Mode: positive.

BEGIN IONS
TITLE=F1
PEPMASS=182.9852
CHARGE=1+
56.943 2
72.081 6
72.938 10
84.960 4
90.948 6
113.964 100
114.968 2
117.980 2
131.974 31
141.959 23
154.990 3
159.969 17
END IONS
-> Reads as inorganic or metal-containing ion. Estimated probability 0.80. RT 3.8 min.

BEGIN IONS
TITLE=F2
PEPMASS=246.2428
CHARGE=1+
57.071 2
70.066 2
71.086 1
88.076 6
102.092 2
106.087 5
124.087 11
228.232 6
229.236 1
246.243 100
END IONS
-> Composition C14H32NO2+; not identified further. Likely class: Fatty Acyls. Estimated probability 1.00. RT 3.8 min.
Annotated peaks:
m/z 57.071 C4H9+
m/z 71.086 C5H11+
m/z 228.232 C14H30NO+ loss of H2O
m/z 246.243 C14H32NO2+ precursor

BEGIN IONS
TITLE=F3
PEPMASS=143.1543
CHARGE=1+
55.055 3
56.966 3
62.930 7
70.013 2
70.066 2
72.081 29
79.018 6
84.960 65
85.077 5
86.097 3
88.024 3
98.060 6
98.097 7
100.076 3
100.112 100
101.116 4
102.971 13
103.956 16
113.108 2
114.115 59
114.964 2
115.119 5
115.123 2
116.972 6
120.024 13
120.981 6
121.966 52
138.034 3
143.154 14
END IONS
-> Ion C8H19N2+, likely [M+H]+ of C8H18N2; structure open. Estimated probability 0.74. RT 3.7 min.
Annotated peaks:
m/z 72.081 C4H10N+ loss of C4H9N
m/z 85.077 C4H9N2+ loss of C4H10
m/z 98.097 C6H12N+ loss of C2H7N
m/z 100.112 C6H14N+ loss of C2H5N
m/z 143.154 C8H19N2+ precursor

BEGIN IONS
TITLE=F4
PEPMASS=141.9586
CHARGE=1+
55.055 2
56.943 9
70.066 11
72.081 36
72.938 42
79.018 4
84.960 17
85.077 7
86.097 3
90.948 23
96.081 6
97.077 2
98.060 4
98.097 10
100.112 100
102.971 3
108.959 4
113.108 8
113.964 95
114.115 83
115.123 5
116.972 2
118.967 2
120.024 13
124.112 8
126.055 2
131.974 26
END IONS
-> Reads as inorganic or metal-containing ion. Estimated probability 0.80. RT 3.7 min.

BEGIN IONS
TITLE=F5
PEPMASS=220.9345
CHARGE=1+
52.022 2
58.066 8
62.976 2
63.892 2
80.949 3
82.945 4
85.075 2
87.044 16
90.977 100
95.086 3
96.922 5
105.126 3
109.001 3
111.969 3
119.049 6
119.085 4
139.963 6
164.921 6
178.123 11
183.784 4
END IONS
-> Reads as inorganic or metal-containing ion. Estimated probability 0.80. RT 3.8 min.

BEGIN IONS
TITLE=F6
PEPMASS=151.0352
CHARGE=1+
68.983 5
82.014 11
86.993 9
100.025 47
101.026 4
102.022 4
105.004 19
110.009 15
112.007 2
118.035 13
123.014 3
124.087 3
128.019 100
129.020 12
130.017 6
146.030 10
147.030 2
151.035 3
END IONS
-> Probably not a sample metabolite as such: magnesium adduct ion, MgC5H7N2O2+. Estimated probability 0.79. RT 3.9 min.

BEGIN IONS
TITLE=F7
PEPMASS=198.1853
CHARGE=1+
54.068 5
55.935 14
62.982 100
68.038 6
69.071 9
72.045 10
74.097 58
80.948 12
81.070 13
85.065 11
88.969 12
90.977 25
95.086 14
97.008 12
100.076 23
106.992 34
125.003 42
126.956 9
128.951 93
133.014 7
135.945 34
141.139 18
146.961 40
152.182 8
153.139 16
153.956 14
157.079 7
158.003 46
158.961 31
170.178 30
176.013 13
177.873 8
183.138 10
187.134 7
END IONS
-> Composition C12H24NO+; not identified further. A better scan would help confirm this. Some main peaks are unassigned, so the spectrum may be mixed. RT 3.8 min.

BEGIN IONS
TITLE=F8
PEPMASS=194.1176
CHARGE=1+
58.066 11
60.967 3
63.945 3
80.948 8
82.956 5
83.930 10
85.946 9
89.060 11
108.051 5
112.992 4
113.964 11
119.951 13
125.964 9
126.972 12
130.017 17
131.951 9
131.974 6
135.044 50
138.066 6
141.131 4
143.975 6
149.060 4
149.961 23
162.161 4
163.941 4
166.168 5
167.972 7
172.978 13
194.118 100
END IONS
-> Composition C11H16NO2+; not identified further. A better scan would help confirm this. RT 3.8 min.

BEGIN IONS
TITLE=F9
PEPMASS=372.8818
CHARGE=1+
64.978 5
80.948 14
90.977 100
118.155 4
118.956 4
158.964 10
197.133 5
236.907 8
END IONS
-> Reads as inorganic or metal-containing ion. Estimated probability 0.80. RT 3.8 min.

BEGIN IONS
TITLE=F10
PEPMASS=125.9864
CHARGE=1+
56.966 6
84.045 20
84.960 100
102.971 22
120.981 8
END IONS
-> Probably not a sample metabolite as such: calcium adduct ion, CaC3H4NO2+. Estimated probability 0.65. RT 3.8 min.

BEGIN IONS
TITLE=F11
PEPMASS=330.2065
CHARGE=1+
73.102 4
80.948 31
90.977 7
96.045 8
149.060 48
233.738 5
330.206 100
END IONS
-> Ion formula probably C20H28NO3+. Estimated probability 0.88. RT 3.7 min.
Annotated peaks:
m/z 73.102 C5H13+
m/z 96.045 C5H6NO+
m/z 149.060 C9H9O2+
m/z 330.206 C20H28NO3+ precursor

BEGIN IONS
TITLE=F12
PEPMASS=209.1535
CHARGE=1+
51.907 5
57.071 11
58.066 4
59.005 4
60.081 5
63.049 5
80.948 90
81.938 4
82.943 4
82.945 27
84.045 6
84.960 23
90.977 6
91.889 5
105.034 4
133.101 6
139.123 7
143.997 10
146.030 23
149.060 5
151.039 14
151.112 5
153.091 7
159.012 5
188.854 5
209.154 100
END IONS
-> Composition C13H21O2+; not identified further. A better scan would help confirm this. Some main peaks are unassigned, so the spectrum may be mixed. RT 3.7 min.

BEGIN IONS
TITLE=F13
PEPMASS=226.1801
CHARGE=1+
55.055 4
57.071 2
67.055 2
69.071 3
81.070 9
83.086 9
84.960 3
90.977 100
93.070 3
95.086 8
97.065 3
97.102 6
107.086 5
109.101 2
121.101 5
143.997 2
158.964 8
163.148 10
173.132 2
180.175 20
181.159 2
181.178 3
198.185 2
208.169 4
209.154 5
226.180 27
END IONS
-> Ion formula probably C13H24NO2+. Some main peaks are unassigned, so the spectrum may be mixed. RT 3.8 min.

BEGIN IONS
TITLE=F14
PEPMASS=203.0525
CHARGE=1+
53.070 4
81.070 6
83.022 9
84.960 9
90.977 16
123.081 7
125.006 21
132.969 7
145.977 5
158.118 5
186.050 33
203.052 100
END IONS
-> Likely Diphenylsulfoxide, [O-][S+](c1ccccc1)c1ccccc1 (C12H10OS, [M+H]+). RT 3.7 min.

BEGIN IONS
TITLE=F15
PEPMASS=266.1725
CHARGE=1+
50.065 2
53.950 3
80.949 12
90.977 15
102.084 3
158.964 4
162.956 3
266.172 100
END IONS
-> Composition C13H25NNaO3+; not identified further. Another ion of the same compound would help confirm this. RT 3.8 min.

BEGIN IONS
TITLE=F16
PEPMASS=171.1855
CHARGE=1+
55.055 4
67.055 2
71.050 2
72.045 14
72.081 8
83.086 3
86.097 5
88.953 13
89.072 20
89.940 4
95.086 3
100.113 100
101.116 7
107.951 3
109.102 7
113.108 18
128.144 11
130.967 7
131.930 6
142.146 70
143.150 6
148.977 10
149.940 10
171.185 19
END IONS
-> Ion C10H23N2+, likely [M+H]+ of C10H22N2; structure open. Estimated probability 0.89. RT 3.7 min.
Annotated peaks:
m/z 72.081 C4H10N+ loss of C6H13N
m/z 86.097 C5H12N+ loss of C5H11N
m/z 100.113 C6H14N+ loss of C4H9N
m/z 113.108 C6H13N2+ loss of C4H10
m/z 128.144 C8H18N+ loss of C2H5N
m/z 171.185 C10H23N2+ precursor
Chance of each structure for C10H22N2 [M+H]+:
N,N,N',N'-tetraethylethene-1,2-diamine, CCN(C=CN(CC)CC)CC (17%)
none of these (83%)

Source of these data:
Source: Homo sapiens
Mass spectrometer: Q Exactive
Study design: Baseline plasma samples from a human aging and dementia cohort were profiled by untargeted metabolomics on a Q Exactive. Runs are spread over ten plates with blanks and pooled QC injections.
Run details: material: blood plasma
Project: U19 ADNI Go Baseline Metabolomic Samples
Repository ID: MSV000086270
